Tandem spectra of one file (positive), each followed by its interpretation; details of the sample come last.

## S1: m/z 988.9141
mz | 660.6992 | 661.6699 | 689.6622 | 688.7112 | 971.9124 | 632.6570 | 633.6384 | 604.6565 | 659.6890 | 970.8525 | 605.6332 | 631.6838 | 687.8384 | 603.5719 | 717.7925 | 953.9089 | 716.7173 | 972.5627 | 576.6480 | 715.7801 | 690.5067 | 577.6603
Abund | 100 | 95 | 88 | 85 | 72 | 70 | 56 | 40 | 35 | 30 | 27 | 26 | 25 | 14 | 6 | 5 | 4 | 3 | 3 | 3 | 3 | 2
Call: Tentative composition C63H120NO6+. The selected precursor is its M+2 isotope peak. Eluted at 30.3 min.

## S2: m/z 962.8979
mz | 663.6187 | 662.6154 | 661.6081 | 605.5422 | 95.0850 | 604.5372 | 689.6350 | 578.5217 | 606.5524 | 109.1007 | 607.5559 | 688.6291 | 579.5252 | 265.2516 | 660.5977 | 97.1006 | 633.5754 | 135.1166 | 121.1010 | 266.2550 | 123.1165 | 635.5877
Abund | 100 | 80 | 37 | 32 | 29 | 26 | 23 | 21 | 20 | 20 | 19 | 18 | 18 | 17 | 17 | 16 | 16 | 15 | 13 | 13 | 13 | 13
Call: Tentative composition C61H118NO6+. The selected precursor is its M+2 isotope peak. Eluted at 30.5 min.

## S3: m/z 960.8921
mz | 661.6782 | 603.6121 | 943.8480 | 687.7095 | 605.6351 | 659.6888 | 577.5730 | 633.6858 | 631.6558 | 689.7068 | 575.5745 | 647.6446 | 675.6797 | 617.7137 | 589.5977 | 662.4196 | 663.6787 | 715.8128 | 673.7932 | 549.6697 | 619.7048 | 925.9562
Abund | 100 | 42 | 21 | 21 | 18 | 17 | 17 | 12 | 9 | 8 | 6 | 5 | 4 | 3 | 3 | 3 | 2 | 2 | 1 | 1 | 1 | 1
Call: Tentative composition C61H118NO6+. Eluted at 30.5 min.

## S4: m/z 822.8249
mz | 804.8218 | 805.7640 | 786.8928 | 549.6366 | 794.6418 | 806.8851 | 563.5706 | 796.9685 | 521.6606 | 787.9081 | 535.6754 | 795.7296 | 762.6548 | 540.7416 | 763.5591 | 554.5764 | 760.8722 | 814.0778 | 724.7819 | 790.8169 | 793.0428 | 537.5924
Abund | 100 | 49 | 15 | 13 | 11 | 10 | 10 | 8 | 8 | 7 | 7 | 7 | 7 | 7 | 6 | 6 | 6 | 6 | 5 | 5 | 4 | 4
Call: Tentative composition C53H108NO4+. Eluted at 30.5 min.

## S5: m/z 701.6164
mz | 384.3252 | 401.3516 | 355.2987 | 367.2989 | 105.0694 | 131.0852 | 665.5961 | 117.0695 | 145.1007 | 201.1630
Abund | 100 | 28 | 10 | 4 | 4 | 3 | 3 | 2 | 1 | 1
label | C26H42NO+ | C26H45N2O+ | C25H39O+ | C26H39O+ | - | - | - | - | - | -
Call: [M+H]+ of C44H80N2O4; a weak lead is CCCCCCC(O)CCCCCCCCCCC(=O)NCc1cccc(CNC(=O)CCCCCCCCCCC(O)CCCCCC)c1 or something close to it. Class: Fatty Acyls. Estimated probability 0.53. Eluted at 30.6 min.
Possible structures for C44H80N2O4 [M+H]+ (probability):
- CCCCCCC(O)CCCCCCCCCCC(=O)NCc1cccc(CNC(=O)CCCCCCCCCCC(O)CCCCCC)c1: 0.53
- none of these: 0.47

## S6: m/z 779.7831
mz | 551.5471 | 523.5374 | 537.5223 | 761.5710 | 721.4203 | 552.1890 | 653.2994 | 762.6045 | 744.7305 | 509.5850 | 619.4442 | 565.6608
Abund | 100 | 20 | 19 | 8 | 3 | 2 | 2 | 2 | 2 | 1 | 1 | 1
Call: Tentative composition C51H103O4+. This scan alone may not settle the call. Some main peaks are unassigned, so the spectrum may be mixed. Eluted at 30.7 min.

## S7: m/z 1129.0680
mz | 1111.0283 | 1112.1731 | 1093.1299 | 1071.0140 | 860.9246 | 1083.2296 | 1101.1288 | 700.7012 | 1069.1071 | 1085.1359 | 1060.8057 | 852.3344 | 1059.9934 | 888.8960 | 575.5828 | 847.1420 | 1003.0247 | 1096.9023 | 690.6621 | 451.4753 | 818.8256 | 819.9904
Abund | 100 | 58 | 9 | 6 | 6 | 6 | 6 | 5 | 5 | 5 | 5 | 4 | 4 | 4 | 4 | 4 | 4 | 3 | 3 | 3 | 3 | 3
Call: Tentative composition C73H140NO6+. The selected precursor is its M+2 isotope peak. Estimated probability 0.67. Eluted at 30.8 min.

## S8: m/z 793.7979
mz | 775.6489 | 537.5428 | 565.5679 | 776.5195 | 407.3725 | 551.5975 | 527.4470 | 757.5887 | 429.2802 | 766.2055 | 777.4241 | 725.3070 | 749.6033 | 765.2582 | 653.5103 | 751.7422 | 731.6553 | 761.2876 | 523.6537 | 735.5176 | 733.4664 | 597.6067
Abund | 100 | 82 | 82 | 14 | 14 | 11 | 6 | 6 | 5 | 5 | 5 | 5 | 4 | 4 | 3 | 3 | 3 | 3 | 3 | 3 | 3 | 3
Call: Tentative composition C52H105O4+. This scan alone may not settle the call. Eluted at 30.9 min.

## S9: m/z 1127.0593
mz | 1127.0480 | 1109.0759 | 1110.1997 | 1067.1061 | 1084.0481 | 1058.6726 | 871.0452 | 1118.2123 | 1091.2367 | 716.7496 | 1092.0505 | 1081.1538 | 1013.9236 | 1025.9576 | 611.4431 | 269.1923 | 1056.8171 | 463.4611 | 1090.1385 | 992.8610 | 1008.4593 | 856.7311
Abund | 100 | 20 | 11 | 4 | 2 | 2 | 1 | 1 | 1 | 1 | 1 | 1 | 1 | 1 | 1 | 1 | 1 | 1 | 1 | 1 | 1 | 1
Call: Tentative composition C73H140NO6+. This scan alone may not settle the call. Eluted at 30.9 min.

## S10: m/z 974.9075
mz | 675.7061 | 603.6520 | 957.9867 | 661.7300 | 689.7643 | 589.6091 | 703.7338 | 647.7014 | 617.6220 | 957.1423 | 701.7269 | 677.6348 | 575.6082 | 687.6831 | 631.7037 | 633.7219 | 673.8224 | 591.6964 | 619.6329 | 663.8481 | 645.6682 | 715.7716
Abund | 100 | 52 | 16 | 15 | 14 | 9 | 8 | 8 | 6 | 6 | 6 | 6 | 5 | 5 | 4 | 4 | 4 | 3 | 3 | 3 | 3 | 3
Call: Tentative composition C62H120NO6+. Eluted at 31.0 min.

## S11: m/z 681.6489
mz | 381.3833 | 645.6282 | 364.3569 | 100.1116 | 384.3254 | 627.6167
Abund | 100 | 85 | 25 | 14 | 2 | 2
label | C24H49N2O+ | C42H81N2O2+ (loss of 2 H2O) | C24H46NO+ | C6H14N+ | - | -
Call: [M+H]+ of C42H84N2O4; a weak lead is CCCCCCC(O)CCCCCCCCCCC(=O)NCCCCCCNC(=O)CCCCCCCCCCC(O)CCCCCC or something close to it. Class: Fatty Acyls. Estimated probability 0.59. Eluted at 31.1 min.
Possible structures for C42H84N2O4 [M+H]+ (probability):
- CCCCCCC(O)CCCCCCCCCCC(=O)NCCCCCCNC(=O)CCCCCCCCCCC(O)CCCCCC: 0.59
- none of these: 0.41

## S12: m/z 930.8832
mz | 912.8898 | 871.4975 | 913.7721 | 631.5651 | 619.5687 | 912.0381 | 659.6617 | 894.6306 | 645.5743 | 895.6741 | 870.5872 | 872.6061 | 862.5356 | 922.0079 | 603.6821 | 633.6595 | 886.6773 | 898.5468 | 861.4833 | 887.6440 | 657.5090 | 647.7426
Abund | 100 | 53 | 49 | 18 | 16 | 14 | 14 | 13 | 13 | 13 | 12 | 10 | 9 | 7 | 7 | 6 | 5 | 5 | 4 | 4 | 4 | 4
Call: Tentative composition C60H116NO5+. This scan alone may not settle the call. Eluted at 31.1 min.

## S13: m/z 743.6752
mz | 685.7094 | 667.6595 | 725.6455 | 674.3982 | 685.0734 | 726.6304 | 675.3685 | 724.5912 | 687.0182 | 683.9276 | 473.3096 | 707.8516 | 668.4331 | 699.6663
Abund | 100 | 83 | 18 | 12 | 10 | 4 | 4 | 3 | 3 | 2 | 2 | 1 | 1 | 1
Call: Composition C49H88N2NaO+; not identified further. This scan alone may not settle the call. Eluted at 31.1 min.

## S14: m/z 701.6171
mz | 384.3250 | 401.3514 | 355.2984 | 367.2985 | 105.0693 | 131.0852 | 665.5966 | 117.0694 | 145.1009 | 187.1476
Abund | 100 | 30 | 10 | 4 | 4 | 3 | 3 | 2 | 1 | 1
label | C26H42NO+ | C26H45N2O+ | C25H39O+ | - | - | - | - | - | - | -
Call: [M+H]+ of C44H80N2O4; a weak lead is CCCCCCC(O)CCCCCCCCCCC(=O)NCc1cccc(CNC(=O)CCCCCCCCCCC(O)CCCCCC)c1 or something close to it. Estimated probability 0.53. Eluted at 31.3 min.
Possible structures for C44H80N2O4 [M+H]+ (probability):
- CCCCCCC(O)CCCCCCCCCCC(=O)NCc1cccc(CNC(=O)CCCCCCCCCCC(O)CCCCCC)c1: 0.53
- none of these: 0.47

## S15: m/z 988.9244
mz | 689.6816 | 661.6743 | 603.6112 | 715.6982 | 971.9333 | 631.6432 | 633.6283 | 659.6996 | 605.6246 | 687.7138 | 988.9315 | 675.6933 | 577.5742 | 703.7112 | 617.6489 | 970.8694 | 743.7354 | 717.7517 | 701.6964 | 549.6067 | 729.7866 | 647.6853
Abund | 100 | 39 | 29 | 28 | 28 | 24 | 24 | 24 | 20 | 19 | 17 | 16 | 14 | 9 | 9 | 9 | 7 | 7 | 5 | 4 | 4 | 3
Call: Tentative composition C63H122NO6+. Eluted at 31.3 min.

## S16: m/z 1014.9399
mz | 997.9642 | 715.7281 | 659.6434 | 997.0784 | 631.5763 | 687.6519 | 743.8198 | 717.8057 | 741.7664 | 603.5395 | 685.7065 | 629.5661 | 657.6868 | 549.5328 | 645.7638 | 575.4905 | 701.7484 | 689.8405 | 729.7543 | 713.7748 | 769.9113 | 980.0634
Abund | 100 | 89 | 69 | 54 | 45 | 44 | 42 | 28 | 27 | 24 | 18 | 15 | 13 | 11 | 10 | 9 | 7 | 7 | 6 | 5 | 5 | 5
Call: Tentative composition C65H124NO6+. Eluted at 31.4 min.

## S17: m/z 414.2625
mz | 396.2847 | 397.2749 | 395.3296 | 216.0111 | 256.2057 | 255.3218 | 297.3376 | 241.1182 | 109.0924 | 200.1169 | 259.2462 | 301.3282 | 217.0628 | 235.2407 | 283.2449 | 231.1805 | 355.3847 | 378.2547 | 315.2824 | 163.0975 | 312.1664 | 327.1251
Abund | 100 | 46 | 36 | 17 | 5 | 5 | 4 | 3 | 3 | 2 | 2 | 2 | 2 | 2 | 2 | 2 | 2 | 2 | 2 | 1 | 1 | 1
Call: Composition C25H36NO4+; not identified further. This scan alone may not settle the call. Some main peaks are unassigned, so the spectrum may be mixed. Eluted at 31.4 min.

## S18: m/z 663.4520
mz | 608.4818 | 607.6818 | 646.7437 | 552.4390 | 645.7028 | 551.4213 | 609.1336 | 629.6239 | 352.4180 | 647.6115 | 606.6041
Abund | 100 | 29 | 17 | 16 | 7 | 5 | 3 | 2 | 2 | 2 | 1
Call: Composition C42H64O4P+; not identified further. This scan alone may not settle the call. Eluted at 31.4 min.

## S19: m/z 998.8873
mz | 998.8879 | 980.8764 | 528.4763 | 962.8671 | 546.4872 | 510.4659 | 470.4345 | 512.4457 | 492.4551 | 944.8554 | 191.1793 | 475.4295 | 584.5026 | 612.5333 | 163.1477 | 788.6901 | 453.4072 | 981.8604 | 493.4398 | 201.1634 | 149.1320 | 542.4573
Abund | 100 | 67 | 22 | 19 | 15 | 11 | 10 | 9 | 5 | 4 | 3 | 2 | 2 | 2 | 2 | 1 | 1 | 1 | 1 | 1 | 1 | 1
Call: Precursor loses H2O to 980.8764, 2 H2O to 962.8671. Eluted at 31.5 min.

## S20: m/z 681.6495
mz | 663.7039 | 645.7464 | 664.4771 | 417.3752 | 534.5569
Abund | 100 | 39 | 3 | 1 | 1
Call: Reads as inorganic or metal-containing ion. Estimated probability 0.80. Eluted at 31.5 min.

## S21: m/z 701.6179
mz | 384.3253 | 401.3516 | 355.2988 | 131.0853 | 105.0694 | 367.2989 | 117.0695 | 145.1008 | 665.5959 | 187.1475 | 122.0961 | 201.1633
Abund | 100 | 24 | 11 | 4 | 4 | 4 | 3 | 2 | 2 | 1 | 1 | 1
label | C26H42NO+ | C26H45N2O+ | C25H39O+ | C10H11+ | C8H9+ | C26H39O+ | - | - | - | - | - | -
Call: [M+H]+ of C44H80N2O4; a weak lead is CCCCCCC(O)CCCCCCCCCCC(=O)NCc1cccc(CNC(=O)CCCCCCCCCCC(O)CCCCCC)c1 or something close to it. Estimated probability 0.53. Eluted at 31.8 min.
Possible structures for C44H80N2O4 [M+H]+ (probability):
- CCCCCCC(O)CCCCCCCCCCC(=O)NCc1cccc(CNC(=O)CCCCCCCCCCC(O)CCCCCC)c1: 0.53
- none of these: 0.47

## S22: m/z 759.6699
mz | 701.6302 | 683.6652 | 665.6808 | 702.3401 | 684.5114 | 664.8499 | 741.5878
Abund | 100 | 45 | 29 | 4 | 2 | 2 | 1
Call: Ranked ion formulas (unconfirmed): C44H92N2O5P+, score 0.32. Eluted at 31.8 min.

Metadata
Source given for the study: soil microbial community
Instrument: LTQ Orbitrap Velos Pro
Run details: method: LC-MS/MS positive mode, reversed-phase lipidomics; material: arid grassland soil; time: 30 min after wet-up; treatment: rewetting with water to 19% gravimetric water
Study: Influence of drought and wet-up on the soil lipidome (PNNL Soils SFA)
